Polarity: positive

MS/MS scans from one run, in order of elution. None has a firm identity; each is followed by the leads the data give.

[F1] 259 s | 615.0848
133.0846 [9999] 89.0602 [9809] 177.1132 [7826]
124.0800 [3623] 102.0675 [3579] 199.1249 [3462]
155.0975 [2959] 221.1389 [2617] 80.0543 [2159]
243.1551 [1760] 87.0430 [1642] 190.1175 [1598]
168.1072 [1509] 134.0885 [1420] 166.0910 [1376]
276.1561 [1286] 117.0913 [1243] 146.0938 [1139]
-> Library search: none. Formula: undetermined. By mass alone: 117.0913 C6H13O2+, 89.0602 C4H9O2+, 87.0430 C4H7O2+. Often a marker: 89.0602 (polyethylene glycol unit); isomers are possible.

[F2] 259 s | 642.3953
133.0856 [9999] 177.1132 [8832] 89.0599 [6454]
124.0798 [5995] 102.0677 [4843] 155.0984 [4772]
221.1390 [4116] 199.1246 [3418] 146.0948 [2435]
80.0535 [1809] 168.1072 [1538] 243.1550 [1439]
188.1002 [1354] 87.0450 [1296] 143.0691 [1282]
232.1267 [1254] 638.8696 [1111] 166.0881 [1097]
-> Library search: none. Formula: undetermined. By mass alone: 89.0599 C4H9O2+, 87.0450 C4H7O2+. Often a marker: 89.0599 (polyethylene glycol unit); isomers are possible.

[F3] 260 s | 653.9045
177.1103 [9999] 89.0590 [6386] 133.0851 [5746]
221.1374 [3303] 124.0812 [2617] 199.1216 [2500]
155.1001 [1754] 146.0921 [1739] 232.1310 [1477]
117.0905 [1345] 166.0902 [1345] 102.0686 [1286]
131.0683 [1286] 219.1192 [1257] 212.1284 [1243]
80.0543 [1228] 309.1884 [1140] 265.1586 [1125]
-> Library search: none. Formula: undetermined. By mass alone: 89.0590 C4H9O2+. Often a marker: 89.0590 (polyethylene glycol unit); isomers are possible.

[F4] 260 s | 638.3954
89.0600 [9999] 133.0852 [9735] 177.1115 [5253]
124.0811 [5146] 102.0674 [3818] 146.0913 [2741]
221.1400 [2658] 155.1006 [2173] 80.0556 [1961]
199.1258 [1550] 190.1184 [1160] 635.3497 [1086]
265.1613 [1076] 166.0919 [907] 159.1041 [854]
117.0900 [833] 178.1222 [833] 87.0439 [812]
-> Ion formula probably C27H60NO15+.
Peak formulas, by exact mass: 87.0439 C4H7O2+ | 89.0600 C4H9O2+ | 117.0900 C6H13O2+ | 178.1222 C11H16NO+ | 221.1400 C13H19NO2+•

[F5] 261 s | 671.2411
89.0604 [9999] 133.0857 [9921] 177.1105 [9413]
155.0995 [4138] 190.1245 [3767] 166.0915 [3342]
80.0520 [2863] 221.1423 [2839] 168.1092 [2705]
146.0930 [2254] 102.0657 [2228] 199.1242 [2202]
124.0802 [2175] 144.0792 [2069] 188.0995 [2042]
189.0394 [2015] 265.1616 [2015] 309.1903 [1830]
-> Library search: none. Formula: undetermined. By mass alone: 102.0657 C3H8N3O+, 89.0604 C4H9O2+. Often a marker: 89.0604 (polyethylene glycol unit); isomers are possible.

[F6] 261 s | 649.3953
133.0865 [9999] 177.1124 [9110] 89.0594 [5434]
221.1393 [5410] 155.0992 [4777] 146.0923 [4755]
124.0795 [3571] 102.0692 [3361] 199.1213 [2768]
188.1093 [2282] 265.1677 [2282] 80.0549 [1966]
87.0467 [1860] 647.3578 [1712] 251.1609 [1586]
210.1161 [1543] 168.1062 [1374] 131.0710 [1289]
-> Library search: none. Formula: undetermined. By mass alone: 131.0710 C6H11O3+, 89.0594 C4H9O2+. Often a marker: 89.0594 (polyethylene glycol unit); isomers are possible.

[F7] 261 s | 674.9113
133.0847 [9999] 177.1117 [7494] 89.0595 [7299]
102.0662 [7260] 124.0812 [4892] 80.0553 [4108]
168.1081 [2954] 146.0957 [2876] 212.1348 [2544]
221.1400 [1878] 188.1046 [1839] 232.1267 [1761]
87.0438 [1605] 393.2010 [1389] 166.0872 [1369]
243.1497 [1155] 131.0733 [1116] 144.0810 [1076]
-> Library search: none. Formula: undetermined. By mass alone: 166.0872 C9H12NO2+, 146.0957 C10H12N+, 144.0810 C10H10N+, 89.0595 C4H9O2+, 87.0438 C4H7O2+. Often a marker: 89.0595 (polyethylene glycol unit); isomers are possible.

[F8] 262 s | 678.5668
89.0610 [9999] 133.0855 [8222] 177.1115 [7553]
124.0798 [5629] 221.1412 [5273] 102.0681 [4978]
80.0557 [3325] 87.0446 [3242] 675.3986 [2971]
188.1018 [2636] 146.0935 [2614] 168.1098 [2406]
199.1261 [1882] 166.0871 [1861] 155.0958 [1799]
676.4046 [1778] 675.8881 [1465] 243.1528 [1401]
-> Ion formula probably C41H76NO6+.

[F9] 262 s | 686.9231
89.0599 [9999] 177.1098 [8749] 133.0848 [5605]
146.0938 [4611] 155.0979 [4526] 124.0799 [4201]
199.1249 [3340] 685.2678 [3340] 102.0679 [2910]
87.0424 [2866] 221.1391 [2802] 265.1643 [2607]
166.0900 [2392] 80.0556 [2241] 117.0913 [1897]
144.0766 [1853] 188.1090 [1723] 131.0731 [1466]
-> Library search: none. Formula: undetermined. By mass alone: 117.0913 C6H13O2+, 89.0599 C4H9O2+. Often a marker: 89.0599 (polyethylene glycol unit); isomers are possible.

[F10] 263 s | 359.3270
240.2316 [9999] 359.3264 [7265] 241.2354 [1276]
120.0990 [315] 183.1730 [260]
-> [M]+ of C20H43N2O3; probably CCCCCCCCCCCC(=O)NCCC[N+](C)(C)CC(O)CO or a near isomer. Class: Fatty Acyls.
Chance of each structure for C20H43N2O3 [M]+: CCCCCCCCCCCC(=O)NCCC[N+](C)(C)CC(O)CO, p=0.74 | none of these, p=0.26
Peak formulas, by exact mass: 240.2316 C15H30NO+ | 359.3264 C20H43N2O3+ (precursor)

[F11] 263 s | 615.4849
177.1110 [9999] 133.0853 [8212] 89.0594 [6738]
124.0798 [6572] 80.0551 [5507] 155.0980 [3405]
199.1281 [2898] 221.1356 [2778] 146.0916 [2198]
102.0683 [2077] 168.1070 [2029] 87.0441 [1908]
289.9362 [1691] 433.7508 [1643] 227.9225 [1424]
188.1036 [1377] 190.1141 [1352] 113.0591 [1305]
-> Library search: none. Formula: undetermined. By mass alone: 146.0916 C5H12N3O2+, 89.0594 C4H9O2+, 87.0441 C4H7O2+. Often a marker: 89.0594 (polyethylene glycol unit); isomers are possible.

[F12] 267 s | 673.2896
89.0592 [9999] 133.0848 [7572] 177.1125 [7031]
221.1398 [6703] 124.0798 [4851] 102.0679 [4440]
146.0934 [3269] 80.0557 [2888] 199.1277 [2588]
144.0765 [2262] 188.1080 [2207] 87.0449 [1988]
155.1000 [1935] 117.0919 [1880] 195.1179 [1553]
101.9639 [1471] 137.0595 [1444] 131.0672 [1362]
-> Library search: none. Formula: undetermined. By mass alone: 117.0919 C6H13O2+, 89.0592 C4H9O2+, 87.0449 C4H7O2+. Often a marker: 89.0592 (polyethylene glycol unit); isomers are possible.

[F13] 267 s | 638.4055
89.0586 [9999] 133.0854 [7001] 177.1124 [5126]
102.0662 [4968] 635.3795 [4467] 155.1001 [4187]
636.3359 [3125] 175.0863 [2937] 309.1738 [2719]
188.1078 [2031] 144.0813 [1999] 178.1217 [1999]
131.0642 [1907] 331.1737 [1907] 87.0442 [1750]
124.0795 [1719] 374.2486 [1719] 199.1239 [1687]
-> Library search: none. Formula: undetermined. By mass alone: 144.0813 C10H10N+, 89.0586 C4H9O2+, 87.0442 C4H7O2+. Often a marker: 89.0586 (polyethylene glycol unit); isomers are possible.

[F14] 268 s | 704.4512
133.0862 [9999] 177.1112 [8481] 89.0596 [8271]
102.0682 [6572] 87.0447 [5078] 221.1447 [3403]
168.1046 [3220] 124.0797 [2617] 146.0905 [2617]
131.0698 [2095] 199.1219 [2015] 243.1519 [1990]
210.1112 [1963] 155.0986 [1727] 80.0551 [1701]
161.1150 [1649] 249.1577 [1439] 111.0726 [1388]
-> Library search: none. Formula: undetermined. By mass alone: 89.0596 C4H9O2+, 87.0447 C4H7O2+. Often a marker: 89.0596 (polyethylene glycol unit); isomers are possible.

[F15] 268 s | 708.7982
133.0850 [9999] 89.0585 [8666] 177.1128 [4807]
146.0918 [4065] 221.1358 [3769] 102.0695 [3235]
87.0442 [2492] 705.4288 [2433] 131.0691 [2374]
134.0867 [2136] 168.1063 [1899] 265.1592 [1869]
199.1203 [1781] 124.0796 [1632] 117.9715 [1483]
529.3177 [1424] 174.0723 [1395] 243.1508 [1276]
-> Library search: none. Formula: undetermined. By mass alone: 146.0918 C5H12N3O2+, 87.0442 C4H7O2+.

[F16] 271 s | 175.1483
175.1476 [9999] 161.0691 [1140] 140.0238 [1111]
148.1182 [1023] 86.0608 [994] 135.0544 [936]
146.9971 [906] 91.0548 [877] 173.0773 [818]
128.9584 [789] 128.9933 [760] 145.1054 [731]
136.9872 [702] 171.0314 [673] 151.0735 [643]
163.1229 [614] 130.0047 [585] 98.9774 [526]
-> Composition C13H19+; not identified further. This scan alone may not settle the call.

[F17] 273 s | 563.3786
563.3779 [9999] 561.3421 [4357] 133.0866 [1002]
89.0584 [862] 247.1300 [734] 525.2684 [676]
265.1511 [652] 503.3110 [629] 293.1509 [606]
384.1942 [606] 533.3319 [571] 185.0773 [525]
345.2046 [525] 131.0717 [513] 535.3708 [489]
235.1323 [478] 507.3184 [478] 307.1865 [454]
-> Composition C27H56NaO10+; not identified further. This ion alone may not settle the call.

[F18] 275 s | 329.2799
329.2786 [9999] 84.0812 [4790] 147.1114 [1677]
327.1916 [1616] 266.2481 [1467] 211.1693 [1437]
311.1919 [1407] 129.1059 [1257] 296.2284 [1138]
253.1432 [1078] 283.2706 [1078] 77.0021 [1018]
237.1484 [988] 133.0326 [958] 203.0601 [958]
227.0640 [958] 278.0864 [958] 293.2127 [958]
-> Ion formula probably C18H37N2O3+.

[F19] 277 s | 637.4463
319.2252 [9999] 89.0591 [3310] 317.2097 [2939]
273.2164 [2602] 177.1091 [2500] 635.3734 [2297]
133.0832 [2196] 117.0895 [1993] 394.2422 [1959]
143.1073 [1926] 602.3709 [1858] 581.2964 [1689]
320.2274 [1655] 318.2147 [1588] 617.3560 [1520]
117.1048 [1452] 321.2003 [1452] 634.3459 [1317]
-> The ion at 319.2252 would be the monomer if this is a proton-bound dimer. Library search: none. Formula: undetermined. By mass alone: 143.1073 C8H15O2+, 89.0591 C4H9O2+. Often a marker: 89.0591 (polyethylene glycol unit); isomers are possible.

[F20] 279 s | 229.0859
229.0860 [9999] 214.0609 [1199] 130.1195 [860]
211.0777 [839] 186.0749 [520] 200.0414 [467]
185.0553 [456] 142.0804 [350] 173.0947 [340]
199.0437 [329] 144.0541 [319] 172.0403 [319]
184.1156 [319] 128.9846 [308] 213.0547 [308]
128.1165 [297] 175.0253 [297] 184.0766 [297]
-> Composition C14H13O3+; not identified further.

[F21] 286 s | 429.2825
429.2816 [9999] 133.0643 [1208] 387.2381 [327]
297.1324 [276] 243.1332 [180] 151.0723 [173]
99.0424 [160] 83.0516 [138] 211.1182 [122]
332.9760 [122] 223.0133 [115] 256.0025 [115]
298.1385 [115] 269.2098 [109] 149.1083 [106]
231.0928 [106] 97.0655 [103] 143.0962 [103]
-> Ion formula probably C21H42NaO7+. This ion alone may not settle the call.
Peak formulas, by exact mass: 97.0655 C6H9O+ | 99.0424 C3H8NaO2+ | 133.0643 C9H9O+ | 151.0723 C7H12NaO2+ | 211.1182 C8H19O6+ | 429.2816 C21H42NaO7+ (precursor)

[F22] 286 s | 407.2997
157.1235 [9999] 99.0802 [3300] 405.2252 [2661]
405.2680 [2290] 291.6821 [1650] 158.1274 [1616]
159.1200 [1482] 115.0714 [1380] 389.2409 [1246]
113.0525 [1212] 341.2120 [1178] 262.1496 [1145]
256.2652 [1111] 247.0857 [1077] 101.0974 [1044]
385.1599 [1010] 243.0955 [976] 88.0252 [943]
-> Ion formula probably C21H43O7+.

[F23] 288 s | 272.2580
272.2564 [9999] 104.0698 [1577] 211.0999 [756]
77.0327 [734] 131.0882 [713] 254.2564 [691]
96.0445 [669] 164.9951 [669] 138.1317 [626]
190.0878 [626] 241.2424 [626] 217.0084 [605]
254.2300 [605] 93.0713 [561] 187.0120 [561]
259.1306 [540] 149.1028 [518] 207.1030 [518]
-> C16H34NO2+; most likely C16H33NO2 as [M+H]+. No structure assigned.

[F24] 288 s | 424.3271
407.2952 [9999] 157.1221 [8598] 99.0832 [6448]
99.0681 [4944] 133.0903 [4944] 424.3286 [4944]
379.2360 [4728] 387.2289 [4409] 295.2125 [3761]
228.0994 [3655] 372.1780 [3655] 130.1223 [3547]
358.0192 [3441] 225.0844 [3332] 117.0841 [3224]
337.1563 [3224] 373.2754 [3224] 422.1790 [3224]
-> Ion formula probably C21H46NO7+. This ion alone may not settle the call.

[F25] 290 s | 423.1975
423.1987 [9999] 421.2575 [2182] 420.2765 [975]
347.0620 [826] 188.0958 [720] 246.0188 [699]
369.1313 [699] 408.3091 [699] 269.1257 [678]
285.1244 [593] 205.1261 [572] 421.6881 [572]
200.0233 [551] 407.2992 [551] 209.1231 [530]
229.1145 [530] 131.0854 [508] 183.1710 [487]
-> Ion formula probably C20H32NaO8+. This ion alone may not settle the call.
